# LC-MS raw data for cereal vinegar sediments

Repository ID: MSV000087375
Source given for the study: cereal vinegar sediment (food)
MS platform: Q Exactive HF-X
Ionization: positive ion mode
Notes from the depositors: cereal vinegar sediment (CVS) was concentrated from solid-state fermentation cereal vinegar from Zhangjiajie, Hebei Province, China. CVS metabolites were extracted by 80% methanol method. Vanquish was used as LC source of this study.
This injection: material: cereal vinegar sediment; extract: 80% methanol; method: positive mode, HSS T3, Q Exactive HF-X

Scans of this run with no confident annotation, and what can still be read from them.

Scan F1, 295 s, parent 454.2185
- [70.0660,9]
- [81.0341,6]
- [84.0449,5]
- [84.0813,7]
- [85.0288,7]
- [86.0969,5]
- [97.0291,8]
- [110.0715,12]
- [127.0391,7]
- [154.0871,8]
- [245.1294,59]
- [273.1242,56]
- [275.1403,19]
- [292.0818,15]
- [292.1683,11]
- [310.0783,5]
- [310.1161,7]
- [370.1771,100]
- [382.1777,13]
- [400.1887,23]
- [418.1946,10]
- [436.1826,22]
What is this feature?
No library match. Formula candidates: C21H32N3O8+ 0.18. Losses from the precursor: 3 H2O to 400.1887, C6H10O5 to 292.1683. Fragments with one fitting formula: 154.0871 C8H12NO2+, 110.0715 C5H8N3+, 97.0291 C5H5O2+, 86.0969 C5H12N+, 85.0288 C4H5O2+, 84.0813 C5H10N+, 84.0449 C4H6NO+, 81.0341 C5H5O+, 70.0660 C4H8N+.

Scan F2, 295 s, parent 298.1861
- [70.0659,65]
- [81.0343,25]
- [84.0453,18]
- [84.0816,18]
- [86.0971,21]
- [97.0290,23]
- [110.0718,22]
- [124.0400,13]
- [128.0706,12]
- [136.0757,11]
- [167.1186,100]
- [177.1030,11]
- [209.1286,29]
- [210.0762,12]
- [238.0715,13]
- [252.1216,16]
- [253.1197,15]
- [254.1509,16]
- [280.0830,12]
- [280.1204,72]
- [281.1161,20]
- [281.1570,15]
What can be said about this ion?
Ion formula probably C12H28NO7+. This spectrum alone may not be enough to confirm it.

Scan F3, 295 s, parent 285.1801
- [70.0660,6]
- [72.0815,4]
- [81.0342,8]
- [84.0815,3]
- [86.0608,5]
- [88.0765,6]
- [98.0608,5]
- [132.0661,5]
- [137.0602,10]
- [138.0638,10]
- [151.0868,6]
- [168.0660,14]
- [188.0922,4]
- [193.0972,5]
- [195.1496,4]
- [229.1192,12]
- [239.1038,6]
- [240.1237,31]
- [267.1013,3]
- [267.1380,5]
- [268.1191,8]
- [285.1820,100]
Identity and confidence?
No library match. Formula: undetermined. Losses from the precursor: C2H7N to 240.1237, C4H8 to 229.1192. Fragments with one fitting formula: 168.0660 C8H10NO3+, 132.0661 C5H10NO3+, 98.0608 C5H8NO+, 88.0765 C4H10NO+, 86.0608 C4H8NO+, 84.0815 C5H10N+, 81.0342 C5H5O+, 72.0815 C4H10N+, 70.0660 C4H8N+. Possible markers: 70.0660 (proline immonium).

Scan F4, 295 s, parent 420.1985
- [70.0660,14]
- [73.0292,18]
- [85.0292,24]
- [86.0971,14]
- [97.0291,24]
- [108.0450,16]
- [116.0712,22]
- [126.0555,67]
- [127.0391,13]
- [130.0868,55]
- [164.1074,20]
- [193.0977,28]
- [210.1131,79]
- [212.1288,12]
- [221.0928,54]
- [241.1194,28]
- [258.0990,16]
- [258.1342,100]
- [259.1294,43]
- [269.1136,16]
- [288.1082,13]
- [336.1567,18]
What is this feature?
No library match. Formula: undetermined. Fragments with one fitting formula: 164.1074 C10H14NO+, 130.0868 C6H12NO2+, 127.0391 C6H7O3+, 126.0555 C6H8NO2+, 116.0712 C5H10NO2+, 108.0450 C6H6NO+, 97.0291 C5H5O2+, 86.0971 C5H12N+, 85.0292 C4H5O2+, 73.0292 C3H5O2+, 70.0660 C4H8N+.

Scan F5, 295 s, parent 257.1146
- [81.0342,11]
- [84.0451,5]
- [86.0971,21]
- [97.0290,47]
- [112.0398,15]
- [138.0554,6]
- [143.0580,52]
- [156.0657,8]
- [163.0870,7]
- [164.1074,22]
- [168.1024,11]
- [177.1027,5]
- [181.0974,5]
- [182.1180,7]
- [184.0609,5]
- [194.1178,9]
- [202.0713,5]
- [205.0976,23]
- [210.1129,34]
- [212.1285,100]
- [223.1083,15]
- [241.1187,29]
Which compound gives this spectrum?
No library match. Formula: undetermined. Fragments with one fitting formula: 138.0554 C7H8NO2+, 112.0398 C5H6NO2+, 97.0290 C5H5O2+, 86.0971 C5H12N+, 84.0451 C4H6NO+, 81.0342 C5H5O+. Possible markers: 86.0971 (leucine or isoleucine immonium).

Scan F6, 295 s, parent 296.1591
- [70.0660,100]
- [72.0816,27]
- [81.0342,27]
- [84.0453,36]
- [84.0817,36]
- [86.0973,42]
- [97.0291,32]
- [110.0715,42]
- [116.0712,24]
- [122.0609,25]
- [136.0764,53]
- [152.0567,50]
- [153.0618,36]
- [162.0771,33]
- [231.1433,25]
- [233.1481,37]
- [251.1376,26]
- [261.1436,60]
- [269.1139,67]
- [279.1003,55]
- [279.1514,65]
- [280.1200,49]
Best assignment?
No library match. Formula: undetermined. Fragments with one fitting formula: 162.0771 C6H12NO4+, 116.0712 C5H10NO2+, 110.0715 C5H8N3+, 97.0291 C5H5O2+, 86.0973 C5H12N+, 84.0817 C5H10N+, 84.0453 C4H6NO+, 81.0342 C5H5O+, 72.0816 C4H10N+, 70.0660 C4H8N+. Possible markers: 110.0715 (histidine immonium), 86.0973 (leucine or isoleucine immonium), 84.0817 (lysine or pipecolate immonium).

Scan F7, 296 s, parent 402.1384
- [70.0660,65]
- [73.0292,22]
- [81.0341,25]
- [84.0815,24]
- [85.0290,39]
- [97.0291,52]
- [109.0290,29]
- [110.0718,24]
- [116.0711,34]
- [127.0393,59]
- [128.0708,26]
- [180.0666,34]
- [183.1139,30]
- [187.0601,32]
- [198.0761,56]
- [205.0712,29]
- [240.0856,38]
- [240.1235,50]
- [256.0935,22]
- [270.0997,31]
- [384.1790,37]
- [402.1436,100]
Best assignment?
Ion formula probably C17H24NO10+. A better scan would help confirm this.
Annotated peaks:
- 70.0660 C4H8N+
- 73.0292 C3H5O2+
- 81.0341 C5H5O+
- 84.0815 C5H10N+
- 85.0290 C4H5O2+
- 97.0291 C5H5O2+
- 109.0290 C6H5O2+
- 116.0711 C5H10NO2+
- 127.0393 C6H7O3+
- 128.0708 C6H10NO2+
- 180.0666 C9H10NO3+
- 187.0601 C8H11O5+
- 198.0761 C9H12NO4+
- 205.0712 C8H13O6+
- 240.1235 C12H18NO4+
- 402.1436 C17H24NO10+ (precursor)

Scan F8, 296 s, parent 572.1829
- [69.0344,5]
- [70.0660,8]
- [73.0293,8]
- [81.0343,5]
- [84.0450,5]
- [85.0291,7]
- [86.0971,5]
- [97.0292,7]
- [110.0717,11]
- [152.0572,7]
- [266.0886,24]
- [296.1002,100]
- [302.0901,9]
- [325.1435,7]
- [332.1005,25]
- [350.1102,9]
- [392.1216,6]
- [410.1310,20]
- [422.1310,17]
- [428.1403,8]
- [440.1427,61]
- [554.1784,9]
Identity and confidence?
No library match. Formula candidates: C22H30N5O13+ 0.40. Losses from the precursor: C5H8O4 to 440.1427, C6H10O5 to 410.1310. Fragments with one fitting formula: 110.0717 C5H8N3+, 97.0292 C5H5O2+, 85.0291 C4H5O2+, 84.0450 C4H6NO+, 73.0293 C3H5O2+, 70.0660 C4H8N+.
